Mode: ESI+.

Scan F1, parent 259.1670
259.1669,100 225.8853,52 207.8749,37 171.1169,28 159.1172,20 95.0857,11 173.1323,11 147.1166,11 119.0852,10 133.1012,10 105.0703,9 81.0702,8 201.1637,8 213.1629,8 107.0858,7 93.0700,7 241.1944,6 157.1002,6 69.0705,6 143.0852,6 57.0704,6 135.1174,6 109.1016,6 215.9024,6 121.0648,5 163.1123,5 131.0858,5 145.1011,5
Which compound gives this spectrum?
By mass alone: 163.1123 C11H15O+, 147.1166 C11H15+, 143.0852 C11H11+, 135.1174 C10H15+, 133.1012 C10H13+, 121.0648 C8H9O+, 119.0852 C9H11+, 109.1016 C8H13+, 107.0858 C8H11+, 105.0703 C8H9+, 95.0857 C7H11+, 93.0700 C7H9+, 81.0702 C6H9+, 69.0705 C5H9+, 57.0704 C4H9+. Elutes at 278 s.

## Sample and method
Source: Euphorbiaceae
Instrument: Q-Exactive Plus
Preparation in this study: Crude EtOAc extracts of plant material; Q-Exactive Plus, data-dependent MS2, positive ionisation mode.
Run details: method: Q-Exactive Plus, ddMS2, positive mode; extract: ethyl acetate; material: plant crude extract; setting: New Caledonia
Dataset: New Caledonian Euphorbiaceae part1
Accession: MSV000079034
